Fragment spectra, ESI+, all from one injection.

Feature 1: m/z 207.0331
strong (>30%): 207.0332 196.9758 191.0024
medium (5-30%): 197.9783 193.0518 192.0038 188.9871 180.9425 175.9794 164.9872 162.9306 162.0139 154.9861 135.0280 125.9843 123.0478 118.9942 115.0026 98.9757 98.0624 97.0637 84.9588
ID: Low-mass fragments fit 115.0026 C4H3O4+. It comes off at 330 s.

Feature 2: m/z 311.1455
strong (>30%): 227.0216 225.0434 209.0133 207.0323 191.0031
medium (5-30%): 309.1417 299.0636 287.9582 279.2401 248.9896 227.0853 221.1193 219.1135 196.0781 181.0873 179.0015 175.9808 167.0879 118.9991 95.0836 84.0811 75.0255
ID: Low-mass fragments fit 84.0811 C5H10N+. It comes off at 333 s.

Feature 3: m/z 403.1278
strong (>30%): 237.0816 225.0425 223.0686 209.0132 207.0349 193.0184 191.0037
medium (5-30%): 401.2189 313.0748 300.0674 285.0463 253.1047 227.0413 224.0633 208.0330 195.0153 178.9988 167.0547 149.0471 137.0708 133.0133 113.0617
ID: Likely siloxane background ion. A better scan would help confirm this. (p = 0.93). It comes off at 346 s.

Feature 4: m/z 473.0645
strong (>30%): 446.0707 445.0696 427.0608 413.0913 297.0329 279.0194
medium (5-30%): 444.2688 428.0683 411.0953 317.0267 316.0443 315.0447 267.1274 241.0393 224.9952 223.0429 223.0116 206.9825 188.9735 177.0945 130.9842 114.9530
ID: Precursor loses CO to 445.0696, CH2O2 to 427.0608, C6H8O6 to 297.0329. It comes off at 332 s.

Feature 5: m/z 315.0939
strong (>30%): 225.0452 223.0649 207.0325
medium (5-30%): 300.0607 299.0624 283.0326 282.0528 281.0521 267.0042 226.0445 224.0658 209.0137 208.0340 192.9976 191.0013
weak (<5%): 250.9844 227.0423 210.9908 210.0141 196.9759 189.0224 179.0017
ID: Likely siloxane background ion. (p = 0.95). It comes off at 335 s.

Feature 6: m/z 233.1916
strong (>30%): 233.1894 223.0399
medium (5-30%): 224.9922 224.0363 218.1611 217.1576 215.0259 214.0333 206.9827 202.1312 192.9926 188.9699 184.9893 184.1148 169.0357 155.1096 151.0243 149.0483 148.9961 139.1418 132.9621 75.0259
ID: Ion formula probably C16H25O+. This spectrum alone may not be enough to confirm it. Some main peaks are unassigned, so the spectrum may be mixed. It comes off at 336 s.

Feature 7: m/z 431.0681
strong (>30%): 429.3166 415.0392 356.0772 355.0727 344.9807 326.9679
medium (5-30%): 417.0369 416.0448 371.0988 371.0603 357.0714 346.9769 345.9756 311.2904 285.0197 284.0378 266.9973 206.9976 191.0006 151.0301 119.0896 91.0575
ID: Unknown. It comes off at 340 s.

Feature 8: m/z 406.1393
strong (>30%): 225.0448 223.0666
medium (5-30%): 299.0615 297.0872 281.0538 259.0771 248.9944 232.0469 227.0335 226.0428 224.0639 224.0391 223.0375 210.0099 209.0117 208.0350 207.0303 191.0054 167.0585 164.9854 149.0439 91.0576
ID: Likely siloxane background ion. (p = 0.95). It comes off at 334 s.

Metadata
Source: Eggerthella lenta
MS platform: maXis
Study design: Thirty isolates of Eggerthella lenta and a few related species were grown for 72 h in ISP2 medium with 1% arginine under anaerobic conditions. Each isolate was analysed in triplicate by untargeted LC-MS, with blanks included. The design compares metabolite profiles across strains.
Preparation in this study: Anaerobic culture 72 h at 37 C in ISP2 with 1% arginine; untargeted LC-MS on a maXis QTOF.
Sample metadata: setting: anaerobic, 37 C; strain: CC82BHI2; method: maXis; medium: ISP2 with 1% arginine; time: 72 h
Title: UCSF E lenta cultures of 30 isolates
Keywords: culture
